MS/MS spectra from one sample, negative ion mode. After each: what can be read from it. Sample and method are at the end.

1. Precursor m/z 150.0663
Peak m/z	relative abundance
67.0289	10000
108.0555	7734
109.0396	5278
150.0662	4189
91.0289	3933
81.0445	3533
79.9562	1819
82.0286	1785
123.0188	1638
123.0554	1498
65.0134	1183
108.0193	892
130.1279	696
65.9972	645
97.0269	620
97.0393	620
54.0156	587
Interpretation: Mass differences fit HCN to 123.0554, C2H2O to 108.0555. No confident formula. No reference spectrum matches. Elutes at 2.8 min. Energy setting: 35.

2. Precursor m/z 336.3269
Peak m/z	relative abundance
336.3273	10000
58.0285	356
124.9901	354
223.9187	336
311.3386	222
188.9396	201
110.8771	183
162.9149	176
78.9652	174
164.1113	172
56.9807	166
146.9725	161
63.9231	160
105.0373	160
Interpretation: Best ion formula, uncertain: C22H42NO-. This scan alone may not settle the call. Elutes at 2.9 min. Energy setting: 35.

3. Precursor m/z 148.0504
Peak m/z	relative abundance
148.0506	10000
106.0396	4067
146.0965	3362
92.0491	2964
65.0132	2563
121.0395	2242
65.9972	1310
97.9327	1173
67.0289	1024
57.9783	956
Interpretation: Mass differences fit HCN to 121.0395, C2H2O to 106.0396. No confident formula. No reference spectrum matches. Elutes at 2.9 min. Energy setting: 35.

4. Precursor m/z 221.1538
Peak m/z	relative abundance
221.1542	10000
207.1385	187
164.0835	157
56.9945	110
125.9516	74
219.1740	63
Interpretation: Composition C14H21O2-; not identified further. This scan alone may not settle the call. Elutes at 3.0 min. Energy setting: 35.

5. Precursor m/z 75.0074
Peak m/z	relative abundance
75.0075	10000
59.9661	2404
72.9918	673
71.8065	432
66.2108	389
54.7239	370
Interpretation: Reads as inorganic or metal-containing ion. This scan alone may not settle the call. Elutes at 3.0 min. Energy setting: 35.

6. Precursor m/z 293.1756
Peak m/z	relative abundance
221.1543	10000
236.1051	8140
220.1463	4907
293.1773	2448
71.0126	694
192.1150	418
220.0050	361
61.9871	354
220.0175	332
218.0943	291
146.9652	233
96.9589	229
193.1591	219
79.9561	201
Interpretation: Composition C17H25O4-; not identified further. This scan alone may not settle the call. Elutes at 3.1 min. Energy setting: 35.

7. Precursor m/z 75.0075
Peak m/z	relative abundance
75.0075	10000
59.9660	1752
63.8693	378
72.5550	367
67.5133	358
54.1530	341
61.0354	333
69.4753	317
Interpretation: Reads as inorganic or metal-containing ion. This scan alone may not settle the call. Elutes at 3.2 min. Energy setting: 35.

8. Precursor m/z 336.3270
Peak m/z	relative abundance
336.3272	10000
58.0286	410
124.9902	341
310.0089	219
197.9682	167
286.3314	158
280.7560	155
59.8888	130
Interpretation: Best ion formula, uncertain: C22H42NO-. This scan alone may not settle the call. Elutes at 3.2 min. Energy setting: 35.

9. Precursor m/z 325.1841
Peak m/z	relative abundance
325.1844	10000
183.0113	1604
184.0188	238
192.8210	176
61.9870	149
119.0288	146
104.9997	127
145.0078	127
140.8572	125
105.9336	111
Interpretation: Composition C18H29O3S-; not identified further. This scan alone may not settle the call. Elutes at 3.3 min. Energy setting: 35.

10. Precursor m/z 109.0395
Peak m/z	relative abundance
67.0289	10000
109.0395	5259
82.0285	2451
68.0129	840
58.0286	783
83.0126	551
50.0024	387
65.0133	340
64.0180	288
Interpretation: Mass differences fit HCN to 82.0285, C2H2O to 67.0289. No confident formula. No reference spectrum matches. Elutes at 3.3 min. Energy setting: 35.

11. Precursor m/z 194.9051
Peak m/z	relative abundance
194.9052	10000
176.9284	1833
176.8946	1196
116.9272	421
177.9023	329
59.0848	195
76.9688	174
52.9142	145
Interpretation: Reads as inorganic or metal-containing ion. Elutes at 3.3 min. Energy setting: 35.

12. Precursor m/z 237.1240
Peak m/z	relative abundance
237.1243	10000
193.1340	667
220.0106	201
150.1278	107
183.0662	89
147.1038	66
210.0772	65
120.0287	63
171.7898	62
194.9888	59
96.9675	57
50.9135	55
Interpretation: Composition C12H17N2O3-; not identified further. This scan alone may not settle the call. Elutes at 3.3 min. Energy setting: 35.

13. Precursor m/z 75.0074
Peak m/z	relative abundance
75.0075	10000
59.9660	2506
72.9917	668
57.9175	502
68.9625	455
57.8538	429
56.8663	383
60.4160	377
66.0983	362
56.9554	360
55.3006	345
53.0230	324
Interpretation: Reads as inorganic or metal-containing ion. Elutes at 3.4 min. Energy setting: 35.

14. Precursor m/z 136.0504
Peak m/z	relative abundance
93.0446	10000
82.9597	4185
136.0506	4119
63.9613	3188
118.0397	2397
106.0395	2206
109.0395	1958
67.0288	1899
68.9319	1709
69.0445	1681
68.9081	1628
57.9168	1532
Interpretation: Mass differences fit H2O to 118.0397, HCN to 109.0395, CH2O to 106.0395, HNCO to 93.0446. No confident formula. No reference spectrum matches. Elutes at 3.4 min. Energy setting: 35.

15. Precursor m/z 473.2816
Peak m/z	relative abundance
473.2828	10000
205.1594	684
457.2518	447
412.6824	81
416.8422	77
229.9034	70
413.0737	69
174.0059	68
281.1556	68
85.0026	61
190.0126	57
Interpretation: Best ion formula, uncertain: C28H42O4P-. This scan alone may not settle the call. Elutes at 3.5 min. Energy setting: 35.
Fragment ions: 473.2828 C28H42O4P- (precursor); 457.2518 C27H38O4P- (loss of CH4); 205.1594 C14H21O-
Candidates for C28H43O4P [M-H]-, with the chance of each: CC(C)(C)CC(C)(C)c1ccc(OP(=O)(O)Oc2ccc(C(C)(C)CC(C)(C)C)cc2)cc1: 0.22; bis(2,3-dibutylphenyl) hydrogen phosphate, CCCCc1cccc(OP(=O)(O)Oc2cccc(CCCC)c2CCCC)c1CCCC: 0.04; bis(4-octylphenyl) hydrogen phosphate, CCCCCCCCc1ccc(OP(=O)(O)Oc2ccc(CCCCCCCC)cc2)cc1: 0.04; bis(2,4-ditert-butylphenyl) hydrogen phosphate, CC(C)(C)c1ccc(OP(=O)(O)Oc2ccc(C(C)(C)C)cc2C(C)(C)C)c(C(C)(C)C)c1: 0.03; something else: 0.67

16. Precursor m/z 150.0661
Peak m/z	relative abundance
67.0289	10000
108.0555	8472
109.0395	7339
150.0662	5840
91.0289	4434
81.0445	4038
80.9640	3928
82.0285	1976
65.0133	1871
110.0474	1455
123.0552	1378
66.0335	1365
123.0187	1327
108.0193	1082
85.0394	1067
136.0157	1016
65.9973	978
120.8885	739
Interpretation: Mass differences fit HCN to 123.0552, C2H2O to 108.0555, C3H6 to 108.0193. No confident formula. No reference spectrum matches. Elutes at 3.5 min. Energy setting: 35.

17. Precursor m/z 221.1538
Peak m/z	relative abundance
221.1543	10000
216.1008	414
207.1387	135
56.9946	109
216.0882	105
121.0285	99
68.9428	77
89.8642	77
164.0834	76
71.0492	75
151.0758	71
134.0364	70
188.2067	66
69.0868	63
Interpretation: Composition C14H21O2-; not identified further. This scan alone may not settle the call. Elutes at 3.6 min. Energy setting: 35.

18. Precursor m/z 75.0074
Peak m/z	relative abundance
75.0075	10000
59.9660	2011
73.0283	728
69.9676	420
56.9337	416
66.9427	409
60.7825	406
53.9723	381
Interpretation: Reads as inorganic or metal-containing ion. Elutes at 3.6 min. Energy setting: 35.

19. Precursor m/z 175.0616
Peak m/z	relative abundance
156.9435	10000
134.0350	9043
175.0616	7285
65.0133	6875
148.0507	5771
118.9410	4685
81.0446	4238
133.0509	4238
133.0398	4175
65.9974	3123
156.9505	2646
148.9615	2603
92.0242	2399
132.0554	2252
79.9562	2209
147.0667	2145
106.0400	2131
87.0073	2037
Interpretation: Best ion formula, uncertain: C7H11O5-. Another ion of the same compound would help confirm this. Much of the strong signal is not assigned to this ion. Elutes at 3.6 min. Energy setting: 35.

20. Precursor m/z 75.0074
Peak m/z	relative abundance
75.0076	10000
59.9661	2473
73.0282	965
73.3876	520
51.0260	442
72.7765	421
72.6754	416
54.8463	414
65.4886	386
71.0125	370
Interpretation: Reads as inorganic or metal-containing ion. This scan alone may not settle the call. Elutes at 3.8 min. Energy setting: 35.

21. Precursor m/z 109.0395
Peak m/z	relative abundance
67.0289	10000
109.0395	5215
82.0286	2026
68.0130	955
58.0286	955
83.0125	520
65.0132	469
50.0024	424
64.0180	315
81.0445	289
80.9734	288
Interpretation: Mass differences fit HCN to 82.0286, C2H2O to 67.0289. No confident formula. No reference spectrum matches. Elutes at 3.8 min. Energy setting: 35.

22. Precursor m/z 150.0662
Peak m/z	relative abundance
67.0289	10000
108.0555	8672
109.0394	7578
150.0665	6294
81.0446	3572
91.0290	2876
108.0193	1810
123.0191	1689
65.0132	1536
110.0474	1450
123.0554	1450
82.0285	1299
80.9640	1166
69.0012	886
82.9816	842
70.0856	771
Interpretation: Mass differences fit HCN to 123.0554, C2H2O to 108.0555, C3H6 to 108.0193. No confident formula. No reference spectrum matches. Elutes at 3.9 min. Energy setting: 35.

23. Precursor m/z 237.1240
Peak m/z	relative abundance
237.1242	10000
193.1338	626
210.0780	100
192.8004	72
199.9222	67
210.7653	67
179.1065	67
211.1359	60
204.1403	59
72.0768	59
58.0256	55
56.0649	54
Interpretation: Composition C12H17N2O3-; not identified further. This scan alone may not settle the call. Elutes at 3.9 min. Energy setting: 35.

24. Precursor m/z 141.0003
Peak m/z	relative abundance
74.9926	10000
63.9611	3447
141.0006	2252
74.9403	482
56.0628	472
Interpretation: Reads as inorganic or metal-containing ion. This scan alone may not settle the call. Elutes at 3.9 min. Energy setting: 35.

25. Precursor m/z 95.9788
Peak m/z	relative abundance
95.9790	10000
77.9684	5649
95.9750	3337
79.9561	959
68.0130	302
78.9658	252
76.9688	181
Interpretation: Reads as inorganic or metal-containing ion. Elutes at 4.1 min. Energy setting: 35.

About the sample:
Acquired on: Q Exactive
Sample metadata: method: HILIC negative mode DDA; run type: blank
Project: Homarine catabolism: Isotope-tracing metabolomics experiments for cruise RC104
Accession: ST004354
